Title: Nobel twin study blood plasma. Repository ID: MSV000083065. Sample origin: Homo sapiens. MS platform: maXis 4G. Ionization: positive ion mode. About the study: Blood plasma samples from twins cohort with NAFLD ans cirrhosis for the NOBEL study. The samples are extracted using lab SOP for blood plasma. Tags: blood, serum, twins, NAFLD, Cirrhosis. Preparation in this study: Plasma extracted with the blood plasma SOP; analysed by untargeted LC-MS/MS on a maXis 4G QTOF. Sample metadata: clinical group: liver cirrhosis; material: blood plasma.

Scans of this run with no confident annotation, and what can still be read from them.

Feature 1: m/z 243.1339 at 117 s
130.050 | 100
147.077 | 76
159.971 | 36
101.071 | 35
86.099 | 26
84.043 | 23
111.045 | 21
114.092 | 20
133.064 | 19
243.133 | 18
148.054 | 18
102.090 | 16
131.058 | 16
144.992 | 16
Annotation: Likely formula C11H18N2O4 ([M+H]+, ion C11H19N2O4+).

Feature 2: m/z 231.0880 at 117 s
231.088 | 100 <C11H11N4O2+ (precursor)>
185.082 | 49 <C10H9N4+>
89.039 | 6 <C7H5+>
186.086 | 5
145.065 | 4
116.049 | 3 <C8H6N+>
146.069 | 2
Annotation: Tentatively Hydralazine pyruvate hydrazone, CC(=NNc1nncc2ccccc12)C(=O)O or a related isomer (C11H10N4O2, [M+H]+). (p = 0.52).
Chance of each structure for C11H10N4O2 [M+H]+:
Hydralazine pyruvate hydrazone, CC(=NNc1nncc2ccccc12)C(=O)O 0.35
not listed 0.65

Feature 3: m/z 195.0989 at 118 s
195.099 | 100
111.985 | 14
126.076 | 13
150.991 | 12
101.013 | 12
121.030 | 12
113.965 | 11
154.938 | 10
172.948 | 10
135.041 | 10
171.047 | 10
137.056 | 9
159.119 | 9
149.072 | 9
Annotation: Best ion formula, uncertain: C9H16NaO3+. A better scan would help confirm this.

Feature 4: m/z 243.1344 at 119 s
130.050 | 100 <C5H8NO3+>
114.092 | 26 <C6H12NO+>
147.078 | 21
197.130 | 13
129.065 | 13 <C5H9N2O2+>
184.153 | 7
199.998 | 6
201.036 | 6
225.134 | 6
86.097 | 6 <C5H12N+>
198.111 | 6
97.068 | 5
200.097 | 5
148.976 | 5
Annotation: Likely formula C11H18N2O4 ([M+H]+, ion C11H19N2O4+). Class: Carboxylic acids and derivatives. (p = 0.81)

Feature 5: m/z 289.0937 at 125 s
289.093 | 100 <C13H13N4O4+ (precursor)>
243.088 | 41 <C12H11N4O2+>
145.063 | 31 <C8H7N3+•>
146.072 | 25 <C8H8N3+>
227.092 | 13 <C12H11N4O+>
225.076 | 11
161.080 | 7
171.063 | 6 <C6H9N3O3+•>
183.064 | 6 <C9H11O4+>
131.059 | 5
184.075 | 5 <C12H10NO+>
245.109 | 5
248.055 | 4
144.056 | 4 <C8H6N3+>
Annotation: Best ion formula, uncertain: C13H13N4O4+. (p = 0.56).
Chance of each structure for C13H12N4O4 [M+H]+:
2-(phthalazin-1-ylhydrazinylidene)pentanedioic acid, O=C(O)CCC(=NNc1nncc2ccccc12)C(=O)O 0.32
2-(2-quinazolin-4-ylhydrazinyl)pent-2-enedioic acid, O=C(O)CC=C(NNc1ncnc2ccccc12)C(=O)O 0.03
not listed 0.65

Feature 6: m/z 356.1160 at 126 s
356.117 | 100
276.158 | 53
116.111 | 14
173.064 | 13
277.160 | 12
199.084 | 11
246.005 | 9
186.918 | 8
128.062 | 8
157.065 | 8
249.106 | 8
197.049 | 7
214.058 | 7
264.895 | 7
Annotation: Best ion formula, uncertain: C16H22NO6S+.

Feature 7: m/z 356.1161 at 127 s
356.115 | 100 <C16H22NO6S+ (precursor)>
276.160 | 60 <C16H22NO3+ (*Oc1ccc(OCC(O)CNC(C)C)c2ccccc12)>
116.107 | 27 <C6H14NO+ (*CC(O)CNC(C)C)>
199.076 | 18
162.056 | 11 <C9H8NO2+>
173.058 | 9
277.168 | 8
159.043 | 7
236.967 | 6
234.111 | 6
119.085 | 6 <C9H11+>
185.090 | 6
268.050 | 5
130.974 | 5
Annotation: Likely 4-Hydroxypropanolol-sulfate, CC(C)NCC(O)COc1ccc(OS(=O)(=O)O)c2ccccc12 (C16H21NO6S, [M+H]+). (p = 0.83).
Chance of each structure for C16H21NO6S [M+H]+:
4-Hydroxypropanolol-sulfate, CC(C)NCC(O)COc1ccc(OS(=O)(=O)O)c2ccccc12 0.83
not listed 0.17

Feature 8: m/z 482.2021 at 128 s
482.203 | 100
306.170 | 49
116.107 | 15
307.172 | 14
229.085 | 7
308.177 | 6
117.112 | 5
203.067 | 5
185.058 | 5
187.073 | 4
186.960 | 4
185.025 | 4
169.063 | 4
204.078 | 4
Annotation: Precursor loses C6H8O6 to 306.170. Low-mass fragments fit 116.107 C6H14NO+.

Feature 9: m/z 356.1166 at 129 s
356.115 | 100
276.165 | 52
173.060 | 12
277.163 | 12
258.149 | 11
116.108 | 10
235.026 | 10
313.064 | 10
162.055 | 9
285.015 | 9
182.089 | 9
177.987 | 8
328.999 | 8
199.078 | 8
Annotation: Best ion formula, uncertain: C16H22NO6S+.

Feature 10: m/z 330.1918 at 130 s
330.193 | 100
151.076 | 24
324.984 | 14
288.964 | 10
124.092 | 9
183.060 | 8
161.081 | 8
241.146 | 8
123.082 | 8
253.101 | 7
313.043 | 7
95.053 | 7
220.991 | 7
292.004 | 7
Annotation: Low-mass fragments fit 151.076 C9H11O2+.

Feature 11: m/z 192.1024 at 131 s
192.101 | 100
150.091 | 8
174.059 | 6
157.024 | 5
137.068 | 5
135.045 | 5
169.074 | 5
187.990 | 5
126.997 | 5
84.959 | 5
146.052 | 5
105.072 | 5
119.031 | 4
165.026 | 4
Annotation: Best ion formula, uncertain: C11H14NO2+. A better scan would help confirm this.

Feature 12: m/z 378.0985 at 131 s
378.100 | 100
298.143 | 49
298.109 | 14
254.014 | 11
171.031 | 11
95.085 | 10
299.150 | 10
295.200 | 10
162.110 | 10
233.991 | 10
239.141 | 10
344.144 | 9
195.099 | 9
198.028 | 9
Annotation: The ion is C16H21NNaO6S+. This ion alone may not settle the call.

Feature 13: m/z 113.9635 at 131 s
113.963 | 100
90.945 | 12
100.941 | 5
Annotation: Reads as iron adduct ion (FeC2H4NO+). A better scan would help confirm this. (p = 0.94)

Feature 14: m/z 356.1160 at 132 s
356.117 | 100 <C16H22NO6S+ (precursor)>
276.160 | 33 <C16H22NO3+ (*Oc1ccc(OCC(O)CNC(C)C)c2ccccc12)>
116.106 | 11 <C6H14NO+ (*CC(O)CNC(C)C)>
173.060 | 6 <C11H9O2+>
277.162 | 5
98.096 | 4 <C6H12N+>
199.075 | 3 <C13H11O2+>
132.102 | 2 <C6H14NO2+ (*OCC(O)CNC(C)C)>
181.061 | 2
182.071 | 2
234.109 | 2
Annotation: Likely 4-Hydroxypropanolol-sulfate, CC(C)NCC(O)COc1ccc(OS(=O)(=O)O)c2ccccc12 (C16H21NO6S, [M+H]+). (p = 0.85).
Chance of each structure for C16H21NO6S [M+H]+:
4-Hydroxypropanolol-sulfate, CC(C)NCC(O)COc1ccc(OS(=O)(=O)O)c2ccccc12 0.85
not listed 0.15

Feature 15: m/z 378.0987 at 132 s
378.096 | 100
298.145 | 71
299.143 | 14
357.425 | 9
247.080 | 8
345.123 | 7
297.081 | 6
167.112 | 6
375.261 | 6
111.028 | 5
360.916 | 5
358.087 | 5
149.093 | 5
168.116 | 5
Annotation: The ion is C16H21NNaO6S+. This ion alone may not settle the call.

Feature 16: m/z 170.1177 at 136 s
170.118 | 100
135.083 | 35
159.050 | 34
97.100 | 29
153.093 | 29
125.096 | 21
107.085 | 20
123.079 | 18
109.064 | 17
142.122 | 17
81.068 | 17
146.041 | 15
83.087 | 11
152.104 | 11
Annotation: The ion is C9H16NO2+.

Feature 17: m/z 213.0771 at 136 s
213.078 | 100 <C11H9N4O+ (precursor)>
185.082 | 25 <C10H9N4+>
186.079 | 5
144.055 | 5 <C8H6N3+>
129.049 | 3
189.085 | 3
131.089 | 2
172.133 | 2
128.986 | 2
143.994 | 2
125.989 | 2
171.986 | 2
172.951 | 2
116.045 | 1
Annotation: Best ion formula, uncertain: C11H9N4O+. (p = 0.55)

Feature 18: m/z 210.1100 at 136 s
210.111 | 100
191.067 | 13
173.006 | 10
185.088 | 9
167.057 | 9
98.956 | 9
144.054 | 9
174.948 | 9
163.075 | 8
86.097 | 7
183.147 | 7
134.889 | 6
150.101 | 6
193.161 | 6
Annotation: Best ion formula, uncertain: C9H17NNaO3+. A better scan would help confirm this.

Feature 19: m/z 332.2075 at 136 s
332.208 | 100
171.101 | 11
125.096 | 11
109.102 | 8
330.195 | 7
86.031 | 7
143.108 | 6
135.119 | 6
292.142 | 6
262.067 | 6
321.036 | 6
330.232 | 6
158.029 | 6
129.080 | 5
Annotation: The ion is C16H30NO6+. A better scan would help confirm this.

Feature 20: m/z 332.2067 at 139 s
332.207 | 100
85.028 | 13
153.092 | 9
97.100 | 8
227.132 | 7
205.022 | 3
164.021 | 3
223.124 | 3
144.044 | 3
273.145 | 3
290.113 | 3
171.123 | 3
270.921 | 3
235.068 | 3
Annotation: The ion is C16H30NO6+. A better scan would help confirm this.

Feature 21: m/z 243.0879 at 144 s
243.088 | 100 <C12H11N4O2+ (precursor)>
183.066 | 41 <C10H7N4+>
225.077 | 38 <C12H9N4O+>
226.081 | 6
197.083 | 6 <C11H9N4+>
184.069 | 4
127.054 | 2 <C10H7+>
Annotation: Tentatively 3-([1,2,4]triazolo[3,4-a]phthalazin-3-yl)propanoic acid, O=C(O)CCc1nnc2c3ccccc3cnn12 (C12H10N4O2, [M+H]+). Class: Diazanaphthalenes. (p = 0.57).
Chance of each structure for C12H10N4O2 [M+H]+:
3-([1,2,4]triazolo[3,4-a]phthalazin-3-yl)propanoic acid, O=C(O)CCc1nnc2c3ccccc3cnn12 0.57
O=C(O)CCN1N=Cc2cccc3cnnc1c23 0.11
3-([1,2,4]triazolo[1,5-c]quinazolin-2-yl)propanoic acid, O=C(O)CCc1nc2c3ccccc3ncn2n1 0.06
not listed 0.26

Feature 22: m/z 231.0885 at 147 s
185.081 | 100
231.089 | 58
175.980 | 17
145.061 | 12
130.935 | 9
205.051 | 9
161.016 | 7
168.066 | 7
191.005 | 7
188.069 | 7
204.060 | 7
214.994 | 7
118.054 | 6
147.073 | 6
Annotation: Low-mass fragments fit 168.066 C8H10NO3+.

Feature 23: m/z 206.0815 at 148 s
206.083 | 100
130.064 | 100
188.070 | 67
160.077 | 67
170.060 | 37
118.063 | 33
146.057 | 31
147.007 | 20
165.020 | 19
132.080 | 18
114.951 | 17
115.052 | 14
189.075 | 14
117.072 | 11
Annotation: Precursor loses H2O to 188.070, 2 H2O to 170.060, C3H9N to 147.007, C2H2O3 to 132.080. Low-mass fragments fit 132.080 C9H10N+.

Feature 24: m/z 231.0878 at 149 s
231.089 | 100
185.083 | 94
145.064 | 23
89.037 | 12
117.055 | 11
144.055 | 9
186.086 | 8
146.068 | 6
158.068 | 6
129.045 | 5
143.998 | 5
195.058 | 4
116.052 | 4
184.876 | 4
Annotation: Precursor loses CH2O2 to 185.083. Tentative formulas, best first: C11H11N4O2+ (39% of fragment height). Top candidate: [M+H]+ of C11H10N4O2. If C11H11N4O2+: fragments: 185.083 C10H9N4+, 144.055 C8H6N3+, 129.045 C8H5N2+.

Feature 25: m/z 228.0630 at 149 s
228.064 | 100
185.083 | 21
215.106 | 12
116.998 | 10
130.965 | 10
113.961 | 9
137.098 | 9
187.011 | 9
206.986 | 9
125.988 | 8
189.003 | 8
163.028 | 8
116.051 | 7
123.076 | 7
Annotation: The ion is C11H11NNaO3+. This ion alone may not settle the call.

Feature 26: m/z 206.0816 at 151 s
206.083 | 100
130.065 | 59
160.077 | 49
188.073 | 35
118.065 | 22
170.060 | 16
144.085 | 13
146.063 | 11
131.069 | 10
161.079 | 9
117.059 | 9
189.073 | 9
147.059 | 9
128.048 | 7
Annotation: Precursor loses 2 H2O to 170.060, CH2O2 to 160.077. Low-mass fragments fit 130.065 C9H8N+, 118.065 C8H8N+.

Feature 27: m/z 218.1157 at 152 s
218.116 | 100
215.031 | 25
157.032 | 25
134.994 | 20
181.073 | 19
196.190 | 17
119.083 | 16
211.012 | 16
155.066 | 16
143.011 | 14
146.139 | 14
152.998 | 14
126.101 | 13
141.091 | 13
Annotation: Best ion formula, uncertain: C11H17NNaO2+. This ion alone may not settle the call.

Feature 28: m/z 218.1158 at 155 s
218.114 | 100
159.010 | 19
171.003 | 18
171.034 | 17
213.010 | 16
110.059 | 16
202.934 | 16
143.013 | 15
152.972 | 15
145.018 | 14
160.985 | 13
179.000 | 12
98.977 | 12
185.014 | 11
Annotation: Best ion formula, uncertain: C11H17NNaO2+. This ion alone may not settle the call.

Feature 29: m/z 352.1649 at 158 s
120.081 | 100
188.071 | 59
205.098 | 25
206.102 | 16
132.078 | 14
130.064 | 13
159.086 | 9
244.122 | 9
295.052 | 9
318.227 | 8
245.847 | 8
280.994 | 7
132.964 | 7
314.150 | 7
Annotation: Low-mass fragments fit 120.081 C8H10N+. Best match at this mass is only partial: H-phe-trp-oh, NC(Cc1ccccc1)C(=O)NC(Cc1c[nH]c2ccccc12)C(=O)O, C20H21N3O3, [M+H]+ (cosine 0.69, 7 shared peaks).
